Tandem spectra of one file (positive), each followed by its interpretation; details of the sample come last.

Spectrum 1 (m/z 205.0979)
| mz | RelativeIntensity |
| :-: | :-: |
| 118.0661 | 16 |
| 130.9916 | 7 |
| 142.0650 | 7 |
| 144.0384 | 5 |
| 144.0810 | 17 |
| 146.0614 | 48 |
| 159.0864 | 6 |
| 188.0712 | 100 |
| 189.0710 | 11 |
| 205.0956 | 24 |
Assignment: [M+H]+ of C11H12N2O2, probably Tryptophan, NC(Cc1c[nH]c2ccccc12)C(=O)O. Class: Indoles and derivatives. This scan alone may not settle the call. Estimated probability 0.87. Eluted at 0.8 min.
Possible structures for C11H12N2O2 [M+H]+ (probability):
- Tryptophan, NC(Cc1c[nH]c2ccccc12)C(=O)O: 87%
- none of these: 13%
Peak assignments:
- 142.0650 = C10H8N+ (CH5NO2 lost)
- 144.0810 = C10H10N+ (CH3NO2 lost)
- 188.0712 = C11H10NO2+ (NH3 lost)
- 205.0956 = precursor

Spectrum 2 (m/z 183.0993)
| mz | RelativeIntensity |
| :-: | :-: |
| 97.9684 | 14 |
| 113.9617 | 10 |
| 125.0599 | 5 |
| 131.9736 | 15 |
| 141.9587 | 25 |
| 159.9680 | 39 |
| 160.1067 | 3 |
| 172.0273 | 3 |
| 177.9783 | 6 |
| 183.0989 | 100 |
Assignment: Reads as inorganic or metal-containing ion. Estimated probability 0.80. Eluted at 0.8 min.

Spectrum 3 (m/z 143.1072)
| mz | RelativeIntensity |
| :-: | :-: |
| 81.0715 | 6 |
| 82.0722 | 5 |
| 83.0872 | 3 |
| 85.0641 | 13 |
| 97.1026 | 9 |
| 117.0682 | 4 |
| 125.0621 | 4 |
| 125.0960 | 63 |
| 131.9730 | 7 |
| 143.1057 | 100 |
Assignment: Best ion formula, uncertain: C8H15O2+. Estimated probability 0.71. Eluted at 0.9 min.
Peak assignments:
- 85.0641 = C5H9O+ (C3H6O lost)
- 125.0960 = C8H13O+ (H2O lost)
- 143.1057 = precursor

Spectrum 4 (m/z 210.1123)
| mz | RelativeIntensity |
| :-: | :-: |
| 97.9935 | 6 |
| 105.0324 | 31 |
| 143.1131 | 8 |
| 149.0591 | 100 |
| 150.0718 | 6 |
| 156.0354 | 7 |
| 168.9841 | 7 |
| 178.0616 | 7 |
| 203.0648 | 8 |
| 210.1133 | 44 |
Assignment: Ion formula C11H16NO3+; adduct and structure open. Class: Benzene and substituted derivatives. This scan alone may not settle the call. Estimated probability 0.97. Eluted at 1.3 min.
Peak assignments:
- 149.0591 = C9H9O2+ (C2H7NO lost)
- 210.1133 = precursor

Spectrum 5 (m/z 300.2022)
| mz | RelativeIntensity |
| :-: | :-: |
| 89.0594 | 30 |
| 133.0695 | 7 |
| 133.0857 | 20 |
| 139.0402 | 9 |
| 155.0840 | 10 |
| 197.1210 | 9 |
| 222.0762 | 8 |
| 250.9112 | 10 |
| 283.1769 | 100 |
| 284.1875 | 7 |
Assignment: Best ion formula, uncertain: C12H30NO7+. The call may need more than this one scan. Eluted at 1.4 min.

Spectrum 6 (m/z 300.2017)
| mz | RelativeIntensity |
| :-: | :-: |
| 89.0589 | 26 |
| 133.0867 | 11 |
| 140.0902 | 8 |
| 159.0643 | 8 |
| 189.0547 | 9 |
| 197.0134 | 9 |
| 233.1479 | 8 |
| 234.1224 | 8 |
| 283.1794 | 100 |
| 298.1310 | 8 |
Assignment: Best ion formula, uncertain: C12H30NO7+. The call may need more than this one scan. Eluted at 1.5 min.

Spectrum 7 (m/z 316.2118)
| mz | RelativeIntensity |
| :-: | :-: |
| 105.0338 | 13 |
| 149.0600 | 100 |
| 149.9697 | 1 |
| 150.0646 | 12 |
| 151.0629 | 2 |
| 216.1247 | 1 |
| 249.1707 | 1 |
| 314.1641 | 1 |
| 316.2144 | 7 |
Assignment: Ion formula C16H30NO5+; adduct and structure open. This scan alone may not settle the call. Estimated probability 0.91. Eluted at 1.5 min.
Peak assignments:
- 105.0338 = C7H5O+
- 149.0600 = C9H9O2+
- 316.2144 = precursor

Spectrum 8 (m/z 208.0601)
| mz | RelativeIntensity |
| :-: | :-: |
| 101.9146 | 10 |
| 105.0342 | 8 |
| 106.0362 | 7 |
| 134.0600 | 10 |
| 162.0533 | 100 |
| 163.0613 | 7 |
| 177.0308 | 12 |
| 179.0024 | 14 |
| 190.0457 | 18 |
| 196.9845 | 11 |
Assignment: Ion formula C10H10NO4+; adduct and structure open. This scan alone may not settle the call. Eluted at 1.5 min.

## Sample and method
Organism or sample type: Homo sapiens
MS platform: maXis
This injection: material: feces
Title: Danone fermentation study
Accession: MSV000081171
